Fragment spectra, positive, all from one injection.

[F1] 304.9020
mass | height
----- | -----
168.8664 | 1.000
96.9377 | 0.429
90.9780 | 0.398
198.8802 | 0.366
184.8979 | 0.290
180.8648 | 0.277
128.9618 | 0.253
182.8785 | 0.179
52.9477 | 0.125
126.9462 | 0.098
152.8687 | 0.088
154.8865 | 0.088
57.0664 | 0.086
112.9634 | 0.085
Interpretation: Reads as inorganic or metal-containing ion. Estimated probability 0.80.

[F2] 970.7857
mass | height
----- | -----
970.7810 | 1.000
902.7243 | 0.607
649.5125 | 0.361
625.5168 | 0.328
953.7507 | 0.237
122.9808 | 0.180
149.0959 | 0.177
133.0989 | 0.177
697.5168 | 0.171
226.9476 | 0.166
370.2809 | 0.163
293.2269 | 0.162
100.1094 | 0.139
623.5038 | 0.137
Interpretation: The ion is C63H104NO6+.

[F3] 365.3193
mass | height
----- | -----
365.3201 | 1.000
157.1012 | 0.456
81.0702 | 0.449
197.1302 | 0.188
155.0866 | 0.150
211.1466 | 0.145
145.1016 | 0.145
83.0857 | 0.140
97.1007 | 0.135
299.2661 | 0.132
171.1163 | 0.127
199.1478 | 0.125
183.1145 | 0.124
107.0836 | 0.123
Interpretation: Best ion formula, uncertain: C27H41+. Estimated probability 0.68.
Candidates for C27H44O2 [M+H-2H2O]+, with the chance of each: alfacalcidol, C=C1C(=CC=C2CCCC3(C)C2CCC3C(C)CCCC(C)C)CC(O)CC1O: 47%; none of these: 53%
Peaks: m/z 365.3201 precursor; m/z 199.1478 C15H19+; m/z 171.1163 C13H15+; m/z 157.1012 C12H13+; m/z 145.1016 C11H13+; m/z 97.1007 C7H13+; m/z 83.0857 C6H11+; m/z 81.0702 C6H9+

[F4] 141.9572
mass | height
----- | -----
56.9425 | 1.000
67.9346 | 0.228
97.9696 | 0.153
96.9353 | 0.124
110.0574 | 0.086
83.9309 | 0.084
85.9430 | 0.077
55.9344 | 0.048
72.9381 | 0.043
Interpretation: Reads as inorganic or metal-containing ion. Estimated probability 0.80.

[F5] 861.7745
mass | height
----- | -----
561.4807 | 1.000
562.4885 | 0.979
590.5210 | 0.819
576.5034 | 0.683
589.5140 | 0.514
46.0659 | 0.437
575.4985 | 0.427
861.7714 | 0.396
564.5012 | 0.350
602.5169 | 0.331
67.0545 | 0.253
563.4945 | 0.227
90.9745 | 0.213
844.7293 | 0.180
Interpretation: Fragments with one fitting formula: 67.0545 C5H7+.

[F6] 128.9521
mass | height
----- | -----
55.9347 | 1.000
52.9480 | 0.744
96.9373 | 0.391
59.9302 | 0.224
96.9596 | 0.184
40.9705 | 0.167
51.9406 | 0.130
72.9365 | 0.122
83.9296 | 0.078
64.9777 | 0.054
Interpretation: Reads as inorganic or metal-containing ion. Estimated probability 0.80.

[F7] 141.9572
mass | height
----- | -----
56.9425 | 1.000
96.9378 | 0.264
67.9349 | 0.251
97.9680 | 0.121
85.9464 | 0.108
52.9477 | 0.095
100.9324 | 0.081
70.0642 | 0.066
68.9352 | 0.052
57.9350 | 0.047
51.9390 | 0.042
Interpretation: Reads as inorganic or metal-containing ion. Estimated probability 0.80.

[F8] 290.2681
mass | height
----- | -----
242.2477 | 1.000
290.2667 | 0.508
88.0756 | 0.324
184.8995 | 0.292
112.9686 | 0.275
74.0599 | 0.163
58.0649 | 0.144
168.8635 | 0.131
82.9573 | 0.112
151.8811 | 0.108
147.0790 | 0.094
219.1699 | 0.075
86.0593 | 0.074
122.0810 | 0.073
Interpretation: Best ion formula, uncertain: C16H36NO3+. Estimated probability 0.86.
Peaks: m/z 290.2667 precursor; m/z 242.2477 C15H32NO+; m/z 122.0810 C4H12NO3+; m/z 88.0756 C4H10NO+; m/z 86.0593 C4H8NO+; m/z 74.0599 C3H8NO+; m/z 58.0649 C3H8N+

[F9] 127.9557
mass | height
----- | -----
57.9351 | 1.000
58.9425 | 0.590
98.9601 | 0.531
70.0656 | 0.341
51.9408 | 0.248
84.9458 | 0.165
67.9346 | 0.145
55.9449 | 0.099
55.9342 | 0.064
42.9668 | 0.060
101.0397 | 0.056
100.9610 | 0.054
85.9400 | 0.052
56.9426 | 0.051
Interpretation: Reads as inorganic or metal-containing ion. Estimated probability 0.80.

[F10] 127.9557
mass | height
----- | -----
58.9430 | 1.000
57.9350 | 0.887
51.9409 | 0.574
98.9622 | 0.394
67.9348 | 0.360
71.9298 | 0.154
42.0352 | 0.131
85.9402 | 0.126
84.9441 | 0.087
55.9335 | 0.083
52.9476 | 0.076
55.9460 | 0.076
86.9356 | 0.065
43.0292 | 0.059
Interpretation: Reads as inorganic or metal-containing ion. Estimated probability 0.80.

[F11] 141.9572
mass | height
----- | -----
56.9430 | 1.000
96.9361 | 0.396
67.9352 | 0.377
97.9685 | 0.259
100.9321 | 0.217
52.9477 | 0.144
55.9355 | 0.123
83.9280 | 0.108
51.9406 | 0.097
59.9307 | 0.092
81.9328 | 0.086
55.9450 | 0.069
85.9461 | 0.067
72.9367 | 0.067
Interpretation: Reads as inorganic or metal-containing ion. Estimated probability 0.80.

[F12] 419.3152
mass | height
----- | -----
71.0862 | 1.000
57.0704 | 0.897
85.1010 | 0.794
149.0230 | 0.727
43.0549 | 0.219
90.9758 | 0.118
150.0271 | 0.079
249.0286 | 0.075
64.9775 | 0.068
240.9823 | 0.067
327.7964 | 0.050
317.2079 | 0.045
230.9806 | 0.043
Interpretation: Tentatively Diisononyl phthalate, CC(C)CCCCCCOC(=O)c1ccccc1C(=O)OCCCCCCC(C)C or a related isomer (C26H42O4, [M+H]+). Likely class: Benzene and substituted derivatives. This scan alone may not settle the call. Estimated probability 0.66.
Candidates for C26H42O4 [M+H]+, with the chance of each: Diisononyl phthalate, CC(C)CCCCCCOC(=O)c1ccccc1C(=O)OCCCCCCC(C)C: 66%; Bis(3,5,5-trimethylhexyl) phthalate, CC(CCOC(=O)c1ccccc1C(=O)OCCC(C)CC(C)(C)C)CC(C)(C)C: 7%; none of these: 27%
Peaks: m/z 149.0230 C8H5O3+; m/z 85.1010 C6H13+; m/z 71.0862 C5H11+; m/z 57.0704 C4H9+; m/z 43.0549 C3H7+

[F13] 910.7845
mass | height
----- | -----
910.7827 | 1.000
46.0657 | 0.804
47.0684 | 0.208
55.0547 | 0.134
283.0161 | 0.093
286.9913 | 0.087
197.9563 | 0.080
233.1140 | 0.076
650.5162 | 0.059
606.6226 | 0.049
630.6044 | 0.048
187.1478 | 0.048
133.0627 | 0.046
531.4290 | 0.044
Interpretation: Best ion formula, uncertain: C58H104NO6+. Estimated probability 0.75.
Peaks: m/z 910.7827 precursor; m/z 187.1478 C14H19+; m/z 55.0547 C4H7+

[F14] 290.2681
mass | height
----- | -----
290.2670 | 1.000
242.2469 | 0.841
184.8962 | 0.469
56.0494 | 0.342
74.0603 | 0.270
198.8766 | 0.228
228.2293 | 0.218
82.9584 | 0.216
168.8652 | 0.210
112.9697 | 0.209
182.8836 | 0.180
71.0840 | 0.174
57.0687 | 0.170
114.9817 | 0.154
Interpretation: Best ion formula, uncertain: C16H36NO3+.

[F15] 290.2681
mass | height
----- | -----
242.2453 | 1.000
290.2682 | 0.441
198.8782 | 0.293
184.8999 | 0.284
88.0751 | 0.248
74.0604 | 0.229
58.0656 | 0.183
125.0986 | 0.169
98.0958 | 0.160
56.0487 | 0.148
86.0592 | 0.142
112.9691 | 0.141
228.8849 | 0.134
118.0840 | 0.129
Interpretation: Fragments with one fitting formula: 88.0751 C4H10NO+, 86.0592 C4H8NO+, 74.0604 C3H8NO+, 58.0656 C3H8N+, 56.0487 C3H6N+.

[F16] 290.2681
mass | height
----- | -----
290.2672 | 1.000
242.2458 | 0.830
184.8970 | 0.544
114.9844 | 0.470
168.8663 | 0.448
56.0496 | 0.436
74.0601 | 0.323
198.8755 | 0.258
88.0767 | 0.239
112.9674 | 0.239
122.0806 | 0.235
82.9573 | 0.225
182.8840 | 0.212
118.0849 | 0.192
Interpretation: Best ion formula, uncertain: C16H36NO3+.

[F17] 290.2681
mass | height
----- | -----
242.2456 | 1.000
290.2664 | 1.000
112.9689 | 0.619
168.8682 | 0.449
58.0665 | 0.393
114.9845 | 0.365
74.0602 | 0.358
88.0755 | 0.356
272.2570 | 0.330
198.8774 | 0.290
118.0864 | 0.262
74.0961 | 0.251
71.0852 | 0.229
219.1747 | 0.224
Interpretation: Losses from the precursor: H2O to 272.2570. Fragments with one fitting formula: 118.0864 C5H12NO2+, 88.0755 C4H10NO+, 74.0961 C4H12N+, 74.0602 C3H8NO+, 71.0852 C5H11+.

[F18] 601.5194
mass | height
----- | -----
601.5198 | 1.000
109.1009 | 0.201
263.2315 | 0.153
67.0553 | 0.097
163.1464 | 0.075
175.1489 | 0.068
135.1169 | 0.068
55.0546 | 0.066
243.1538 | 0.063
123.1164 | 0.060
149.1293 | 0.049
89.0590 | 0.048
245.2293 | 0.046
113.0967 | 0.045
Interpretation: Best ion formula, uncertain: C39H69O4+.

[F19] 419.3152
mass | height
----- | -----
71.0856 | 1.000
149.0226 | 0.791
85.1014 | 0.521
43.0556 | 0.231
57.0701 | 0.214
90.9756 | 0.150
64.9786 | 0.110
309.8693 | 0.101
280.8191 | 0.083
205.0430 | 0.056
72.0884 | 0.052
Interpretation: Best ion formula, uncertain: C26H43O4+. This spectrum alone may not be enough to confirm it. Estimated probability 0.70.
Candidates for C26H42O4 [M+H]+, with the chance of each: Diisononyl phthalate, CC(C)CCCCCCOC(=O)c1ccccc1C(=O)OCCCCCCC(C)C: 19%; Maxacalcitol, C=C1C(=CC=C2CCCC3(C)C2CCC3C(C)OCCC(C)(C)O)CC(O)CC1O: 15%; Bis(3,5,5-trimethylhexyl) phthalate, CC(CCOC(=O)c1ccccc1C(=O)OCCC(C)CC(C)(C)C)CC(C)(C)C: 6%; Dinonyl phthalate, CCCCCCCCCOC(=O)c1ccccc1C(=O)OCCCCCCCCC: 4%; none of these: 56%
Peaks: m/z 149.0226 C8H5O3+; m/z 85.1014 C6H13+; m/z 71.0856 C5H11+; m/z 57.0701 C4H9+

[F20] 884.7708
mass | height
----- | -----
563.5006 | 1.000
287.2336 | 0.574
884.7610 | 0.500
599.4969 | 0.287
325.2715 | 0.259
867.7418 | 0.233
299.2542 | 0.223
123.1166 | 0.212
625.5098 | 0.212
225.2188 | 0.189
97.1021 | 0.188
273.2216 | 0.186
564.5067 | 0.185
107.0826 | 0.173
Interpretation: C56H102NO6+; most likely C56H98O6 as [M+NH4]+. No structure assigned.

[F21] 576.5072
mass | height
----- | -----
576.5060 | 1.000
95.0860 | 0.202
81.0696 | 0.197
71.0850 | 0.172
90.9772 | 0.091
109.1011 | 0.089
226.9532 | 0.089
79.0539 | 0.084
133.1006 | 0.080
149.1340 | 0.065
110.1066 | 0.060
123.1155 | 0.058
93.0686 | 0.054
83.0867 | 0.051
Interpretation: Fragments with one fitting formula: 133.1006 C10H13+, 109.1011 C8H13+, 95.0860 C7H11+, 81.0696 C6H9+, 79.0539 C6H7+, 71.0850 C5H11+.

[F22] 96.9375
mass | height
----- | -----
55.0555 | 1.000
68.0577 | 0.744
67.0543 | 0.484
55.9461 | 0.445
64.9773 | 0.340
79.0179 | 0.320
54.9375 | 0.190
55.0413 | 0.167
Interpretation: No annotation.

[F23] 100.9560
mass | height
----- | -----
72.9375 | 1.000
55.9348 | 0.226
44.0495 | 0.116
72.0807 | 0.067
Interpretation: Reads as inorganic or metal-containing ion. Estimated probability 0.80.

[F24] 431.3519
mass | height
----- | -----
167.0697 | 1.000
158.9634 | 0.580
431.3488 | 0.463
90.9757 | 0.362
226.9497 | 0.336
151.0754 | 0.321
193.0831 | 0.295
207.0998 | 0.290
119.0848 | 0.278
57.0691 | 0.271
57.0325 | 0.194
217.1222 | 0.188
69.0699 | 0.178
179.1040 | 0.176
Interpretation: Fragments with one fitting formula: 151.0754 C9H11O2+, 119.0848 C9H11+, 69.0699 C5H9+, 57.0691 C4H9+.

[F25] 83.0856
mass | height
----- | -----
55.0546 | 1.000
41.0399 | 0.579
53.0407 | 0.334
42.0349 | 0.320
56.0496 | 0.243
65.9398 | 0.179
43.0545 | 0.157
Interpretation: The ion is C6H11+.

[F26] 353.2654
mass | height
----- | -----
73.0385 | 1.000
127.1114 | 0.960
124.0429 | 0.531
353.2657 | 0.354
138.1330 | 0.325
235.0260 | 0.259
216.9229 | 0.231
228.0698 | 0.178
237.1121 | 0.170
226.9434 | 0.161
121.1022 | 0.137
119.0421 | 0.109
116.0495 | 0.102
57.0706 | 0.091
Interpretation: Fragments with one fitting formula: 127.1114 C8H15O+, 116.0495 C8H6N+.

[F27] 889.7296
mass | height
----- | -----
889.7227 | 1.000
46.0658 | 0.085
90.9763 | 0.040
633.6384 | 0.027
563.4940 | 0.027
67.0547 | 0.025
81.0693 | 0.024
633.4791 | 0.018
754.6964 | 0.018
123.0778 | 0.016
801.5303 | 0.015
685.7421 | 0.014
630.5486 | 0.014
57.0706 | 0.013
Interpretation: Fragments with one fitting formula: 81.0693 C6H9+, 67.0547 C5H7+.

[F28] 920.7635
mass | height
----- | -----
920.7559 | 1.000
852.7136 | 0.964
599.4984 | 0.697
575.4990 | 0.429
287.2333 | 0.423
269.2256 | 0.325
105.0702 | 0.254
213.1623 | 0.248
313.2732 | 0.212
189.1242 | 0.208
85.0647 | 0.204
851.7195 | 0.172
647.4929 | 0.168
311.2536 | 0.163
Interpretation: Fragments with one fitting formula: 105.0702 C8H9+, 85.0647 C5H9O+.

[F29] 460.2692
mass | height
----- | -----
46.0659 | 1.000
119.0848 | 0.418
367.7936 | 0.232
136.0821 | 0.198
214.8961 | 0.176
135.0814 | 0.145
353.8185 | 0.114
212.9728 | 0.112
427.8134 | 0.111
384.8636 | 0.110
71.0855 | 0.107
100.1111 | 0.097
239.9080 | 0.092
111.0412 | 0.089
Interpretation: Fragments with one fitting formula: 119.0848 C9H11+, 71.0855 C5H11+.

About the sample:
Source: Homo sapiens
Instrument: 6545 Q-TOF LC/MS
Dataset: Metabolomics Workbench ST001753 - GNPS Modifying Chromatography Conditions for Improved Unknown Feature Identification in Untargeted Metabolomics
Tags: GNPS
